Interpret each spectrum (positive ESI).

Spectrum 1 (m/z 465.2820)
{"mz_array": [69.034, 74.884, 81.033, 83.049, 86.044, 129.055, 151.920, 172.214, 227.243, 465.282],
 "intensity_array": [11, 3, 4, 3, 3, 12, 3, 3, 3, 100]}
Ion formula probably C24H42NaO7+. Another ion of the same compound would help confirm this. Retention 374 s.

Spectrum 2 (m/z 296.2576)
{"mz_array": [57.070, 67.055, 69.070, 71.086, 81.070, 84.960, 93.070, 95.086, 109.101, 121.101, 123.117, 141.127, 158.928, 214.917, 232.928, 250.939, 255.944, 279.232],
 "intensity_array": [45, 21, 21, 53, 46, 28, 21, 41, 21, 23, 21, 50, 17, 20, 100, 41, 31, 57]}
Precursor loses NH3 to 279.232. Ion formula C18H34NO2+; adduct and structure open. This scan alone may not settle the call. Retention 377 s.

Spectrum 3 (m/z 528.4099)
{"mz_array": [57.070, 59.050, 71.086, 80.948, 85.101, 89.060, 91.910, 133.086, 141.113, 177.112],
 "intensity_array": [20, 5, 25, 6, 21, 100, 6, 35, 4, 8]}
Fragments: 133.086 C6H13O3+, 89.060 C4H9O2+, 85.101 C6H13+, 71.086 C5H11+. [M+NH4]+ of C26H54O9; a weak lead is CCCCCCCCCCOCCOCCOCCOCCOCCOCCOCCOCCO or something close to it. Likely class: Organooxygen compounds. Retention 380 s.
Candidates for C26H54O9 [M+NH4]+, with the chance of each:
  CCCCCCCCCCOCCOCCOCCOCCOCCOCCOCCOCCO: 52%
  something else: 48%

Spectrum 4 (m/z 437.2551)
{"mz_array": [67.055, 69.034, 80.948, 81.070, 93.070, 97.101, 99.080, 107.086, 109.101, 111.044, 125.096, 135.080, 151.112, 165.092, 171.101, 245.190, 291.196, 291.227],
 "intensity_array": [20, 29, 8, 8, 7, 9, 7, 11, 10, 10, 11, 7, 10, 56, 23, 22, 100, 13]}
Fragments: 291.196 C18H27O3+, 165.092 C10H13O2+, 69.034 C4H5O+. Ion formula probably C24H37O7+. Retention 381 s.

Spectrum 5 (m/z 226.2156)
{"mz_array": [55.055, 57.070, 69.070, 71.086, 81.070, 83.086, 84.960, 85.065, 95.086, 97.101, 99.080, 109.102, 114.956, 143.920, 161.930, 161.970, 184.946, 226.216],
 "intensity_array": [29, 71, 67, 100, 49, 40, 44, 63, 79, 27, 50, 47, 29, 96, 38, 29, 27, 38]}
Ion formula probably C14H28NO+. This scan alone may not settle the call. Retention 384 s.

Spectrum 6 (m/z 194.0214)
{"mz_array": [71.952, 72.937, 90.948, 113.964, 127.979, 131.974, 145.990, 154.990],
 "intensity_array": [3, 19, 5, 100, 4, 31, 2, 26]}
Reads as inorganic or metal-containing ion. Retention 386 s.

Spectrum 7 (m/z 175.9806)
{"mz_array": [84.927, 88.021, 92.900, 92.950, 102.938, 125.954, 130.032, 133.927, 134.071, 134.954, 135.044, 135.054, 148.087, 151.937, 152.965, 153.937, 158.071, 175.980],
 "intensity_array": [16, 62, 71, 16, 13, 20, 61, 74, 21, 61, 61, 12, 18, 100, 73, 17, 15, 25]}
Reads as inorganic or metal-containing ion. Retention 387 s.

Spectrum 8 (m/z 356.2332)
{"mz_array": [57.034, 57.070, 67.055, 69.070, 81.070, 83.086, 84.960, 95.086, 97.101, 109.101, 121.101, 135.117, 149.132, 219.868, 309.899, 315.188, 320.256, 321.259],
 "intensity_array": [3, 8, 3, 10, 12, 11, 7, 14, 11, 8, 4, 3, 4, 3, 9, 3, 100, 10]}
Precursor loses HCl to 320.256. By mass alone: 109.101 C8H13+, 97.101 C7H13+, 95.086 C7H11+, 83.086 C6H11+, 81.070 C6H9+, 69.070 C5H9+, 57.070 C4H9+. Retention 389 s.

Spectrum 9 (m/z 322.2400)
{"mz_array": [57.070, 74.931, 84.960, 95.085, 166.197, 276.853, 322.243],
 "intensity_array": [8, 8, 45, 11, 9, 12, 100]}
By mass alone: 95.085 C7H11+, 57.070 C4H9+. Retention 403 s.

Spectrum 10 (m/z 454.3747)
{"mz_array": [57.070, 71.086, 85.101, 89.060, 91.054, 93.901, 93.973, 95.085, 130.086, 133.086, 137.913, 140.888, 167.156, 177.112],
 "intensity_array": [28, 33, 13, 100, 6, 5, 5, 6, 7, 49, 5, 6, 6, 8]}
Main product ions: 177.112 C8H17O4+, 133.086 C6H13O3+, 89.060 C4H9O2+, 85.101 C6H13+, 71.086 C5H11+, 57.070 C4H9+. [M+NH4]+ of C23H48O7; a weak lead is CCCCCCCCCCCOCCOCCOCCOCCOCCOCCO or something close to it. Likely class: Organooxygen compounds. Retention 404 s.
Candidates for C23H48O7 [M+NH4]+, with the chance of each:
  CCCCCCCCCCCOCCOCCOCCOCCOCCOCCO: 64%
  something else: 36%

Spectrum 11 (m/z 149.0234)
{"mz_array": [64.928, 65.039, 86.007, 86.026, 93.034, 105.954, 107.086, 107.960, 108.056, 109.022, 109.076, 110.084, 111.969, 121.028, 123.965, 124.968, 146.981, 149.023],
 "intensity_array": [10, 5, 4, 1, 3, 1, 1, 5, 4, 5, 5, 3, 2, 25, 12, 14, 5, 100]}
Precursor loses CO to 121.028. Peaks explained: 121.028 C7H5O2+, 93.034 C6H5O+, 65.039 C5H5+. Ion formula C8H5O3+; adduct and structure open. Retention 405 s.

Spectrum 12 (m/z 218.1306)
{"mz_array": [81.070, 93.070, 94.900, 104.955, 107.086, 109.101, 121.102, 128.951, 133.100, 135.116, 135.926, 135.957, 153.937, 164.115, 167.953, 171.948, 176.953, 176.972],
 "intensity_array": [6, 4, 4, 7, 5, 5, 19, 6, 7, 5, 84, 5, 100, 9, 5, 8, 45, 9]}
By mass alone: 121.102 C9H13+, 81.070 C6H9+. Retention 408 s.

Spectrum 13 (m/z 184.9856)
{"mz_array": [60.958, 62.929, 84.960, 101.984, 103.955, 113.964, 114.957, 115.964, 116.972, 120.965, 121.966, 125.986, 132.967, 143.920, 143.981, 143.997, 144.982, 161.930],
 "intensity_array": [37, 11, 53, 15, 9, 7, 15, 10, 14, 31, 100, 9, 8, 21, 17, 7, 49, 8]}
Reads as inorganic or metal-containing ion. Retention 409 s.

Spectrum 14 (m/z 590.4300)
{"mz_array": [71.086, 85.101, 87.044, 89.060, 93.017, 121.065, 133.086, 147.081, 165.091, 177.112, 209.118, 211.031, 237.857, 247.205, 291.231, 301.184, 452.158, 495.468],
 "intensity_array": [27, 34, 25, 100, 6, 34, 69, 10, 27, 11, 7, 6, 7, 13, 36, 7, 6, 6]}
By mass alone: 165.091 C10H13O2+, 133.086 C6H13O3+, 121.065 C8H9O+, 89.060 C4H9O2+, 87.044 C4H7O2+, 85.101 C6H13+, 71.086 C5H11+. Possible markers: 133.086 (polyethylene glycol unit), 89.060 (polyethylene glycol unit). Retention 414 s.

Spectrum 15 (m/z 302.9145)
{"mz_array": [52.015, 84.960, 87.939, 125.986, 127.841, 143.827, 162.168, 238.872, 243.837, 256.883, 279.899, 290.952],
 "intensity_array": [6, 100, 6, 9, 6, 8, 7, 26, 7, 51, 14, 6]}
Reads as inorganic or metal-containing ion. Retention 416 s.

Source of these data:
Instrument: Q Exactive
Method: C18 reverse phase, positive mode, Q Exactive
Run type: blank
Data set: ONR Primary - plasma
Repository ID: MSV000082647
